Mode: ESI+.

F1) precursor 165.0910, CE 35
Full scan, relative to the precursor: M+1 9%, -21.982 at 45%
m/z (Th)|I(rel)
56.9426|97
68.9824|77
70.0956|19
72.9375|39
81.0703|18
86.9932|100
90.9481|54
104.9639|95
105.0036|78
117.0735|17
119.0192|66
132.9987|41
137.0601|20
The ion is C10H13O2+. May be an in-source fragment. Much of the strong signal is not assigned to this ion. RT 29 s.

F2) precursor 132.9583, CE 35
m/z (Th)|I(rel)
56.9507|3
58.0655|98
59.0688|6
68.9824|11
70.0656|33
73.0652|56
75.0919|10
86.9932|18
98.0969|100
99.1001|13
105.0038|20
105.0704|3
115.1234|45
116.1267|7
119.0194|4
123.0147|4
No confident match or formula. The spectrum may be mixed. RT 29 s.

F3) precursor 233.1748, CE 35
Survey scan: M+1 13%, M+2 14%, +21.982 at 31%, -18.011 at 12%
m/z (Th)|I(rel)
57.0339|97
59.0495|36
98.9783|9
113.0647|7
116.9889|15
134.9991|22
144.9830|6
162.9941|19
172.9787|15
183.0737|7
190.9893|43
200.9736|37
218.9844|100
Ion formula probably C12H25O4+. A better scan would help confirm this. Much of the strong signal is not assigned to this ion. RT 30 s.

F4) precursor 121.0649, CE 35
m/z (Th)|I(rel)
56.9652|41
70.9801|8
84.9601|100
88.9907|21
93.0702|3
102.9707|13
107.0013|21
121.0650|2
Ion formula probably C8H9O+. May be an in-source fragment. Much of the strong signal is not assigned to this ion. The spectrum may be mixed. RT 30 s.

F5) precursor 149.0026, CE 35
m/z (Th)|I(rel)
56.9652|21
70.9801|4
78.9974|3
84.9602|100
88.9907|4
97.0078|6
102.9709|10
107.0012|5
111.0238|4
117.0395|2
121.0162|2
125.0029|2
Likely inorganic or metal-containing ion. The spectrum may be mixed. RT 31 s.

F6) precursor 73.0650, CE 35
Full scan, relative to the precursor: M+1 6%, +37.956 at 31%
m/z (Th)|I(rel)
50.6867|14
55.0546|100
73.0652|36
The ion is C4H9O+. A better scan would help confirm this. RT 31 s.
Ranked candidates for C4H8O [M+H]+: 0.14 2-methylpropanal, CC(C)C=O; 0.08 Butanone, CCC(C)=O; 0.03 Butanal, CCCC=O; 0.75 other

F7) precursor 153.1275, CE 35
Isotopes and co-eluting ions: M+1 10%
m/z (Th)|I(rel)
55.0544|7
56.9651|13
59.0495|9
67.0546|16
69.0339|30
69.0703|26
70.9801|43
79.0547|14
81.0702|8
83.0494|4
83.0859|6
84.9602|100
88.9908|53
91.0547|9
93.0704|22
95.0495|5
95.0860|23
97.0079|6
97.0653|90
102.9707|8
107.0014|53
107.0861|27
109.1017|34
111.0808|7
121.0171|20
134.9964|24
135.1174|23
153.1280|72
Assigned ions: 109.1017 C8H13+, 107.0861 C8H11+, 97.0653 C6H9O+, 69.0339 C4H5O+. Ion C10H17O+, likely [M+H]+ of C10H16O; structure open. RT 31 s.

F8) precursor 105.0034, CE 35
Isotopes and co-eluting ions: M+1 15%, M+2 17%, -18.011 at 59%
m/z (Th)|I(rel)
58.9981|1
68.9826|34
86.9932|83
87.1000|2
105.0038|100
Probably not a sample metabolite as such: magnesium adduct ion, MgCH5O4+. RT 31 s.

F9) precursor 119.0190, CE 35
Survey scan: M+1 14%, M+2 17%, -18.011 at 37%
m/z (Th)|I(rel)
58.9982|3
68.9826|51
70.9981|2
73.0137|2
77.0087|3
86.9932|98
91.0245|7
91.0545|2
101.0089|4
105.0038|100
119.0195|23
Probably not a sample metabolite as such: magnesium adduct ion, MgC2H7O4+. RT 32 s.

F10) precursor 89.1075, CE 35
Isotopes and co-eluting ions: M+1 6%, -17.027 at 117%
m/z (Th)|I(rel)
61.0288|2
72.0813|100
Likely Putrescine, NCCCCN (C4H12N2, [M+H]+). Class: Organonitrogen compounds. A better scan would help confirm this. RT 32 s.
Ranked candidates for C4H12N2 [M+H]+: 0.87 Putrescine, NCCCCN; 0.13 other

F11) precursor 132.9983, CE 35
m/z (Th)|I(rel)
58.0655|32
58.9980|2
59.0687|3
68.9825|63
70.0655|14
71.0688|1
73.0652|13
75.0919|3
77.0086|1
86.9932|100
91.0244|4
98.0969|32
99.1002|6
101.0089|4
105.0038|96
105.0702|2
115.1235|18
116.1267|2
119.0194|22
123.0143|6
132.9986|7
Probably not a sample metabolite as such: magnesium adduct ion, MgC2H5O5+. The spectrum may be mixed. RT 32 s.

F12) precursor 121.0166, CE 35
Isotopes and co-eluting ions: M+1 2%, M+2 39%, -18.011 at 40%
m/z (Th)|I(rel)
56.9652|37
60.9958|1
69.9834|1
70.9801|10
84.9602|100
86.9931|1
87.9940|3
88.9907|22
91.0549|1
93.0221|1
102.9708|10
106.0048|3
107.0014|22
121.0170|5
Likely inorganic or metal-containing ion. RT 33 s.

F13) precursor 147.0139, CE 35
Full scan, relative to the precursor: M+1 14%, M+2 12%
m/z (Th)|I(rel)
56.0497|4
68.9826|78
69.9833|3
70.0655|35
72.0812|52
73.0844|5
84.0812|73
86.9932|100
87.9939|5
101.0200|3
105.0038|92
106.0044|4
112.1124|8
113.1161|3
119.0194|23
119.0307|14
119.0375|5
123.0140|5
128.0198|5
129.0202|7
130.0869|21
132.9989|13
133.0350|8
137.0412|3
Precursor loses CO to 119.0194, C2H2O to 105.0038, C2H4O2 to 86.9932. RT 33 s.

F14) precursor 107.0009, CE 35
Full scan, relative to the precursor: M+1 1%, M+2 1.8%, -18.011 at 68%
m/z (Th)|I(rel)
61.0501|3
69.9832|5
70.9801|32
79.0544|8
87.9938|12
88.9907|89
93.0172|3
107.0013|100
Precursor loses H2O to 88.9907, 2 H2O to 70.9801. RT 33 s.

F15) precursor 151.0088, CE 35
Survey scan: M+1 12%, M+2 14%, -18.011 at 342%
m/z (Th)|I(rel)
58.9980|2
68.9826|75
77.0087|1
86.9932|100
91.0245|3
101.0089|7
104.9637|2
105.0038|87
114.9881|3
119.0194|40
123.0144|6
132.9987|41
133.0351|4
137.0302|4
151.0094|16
Probably not a sample metabolite as such: magnesium adduct ion, MgC3H6NO3Na+. RT 34 s.

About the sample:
Sample origin: Vibrio cholerae
MS platform: Thermo Fusion Orbitrap
Run details: method: rp pos; strain: N16961 background; material: bacterial cells; factor: mutanat; sample source: Bacterial origin
Title: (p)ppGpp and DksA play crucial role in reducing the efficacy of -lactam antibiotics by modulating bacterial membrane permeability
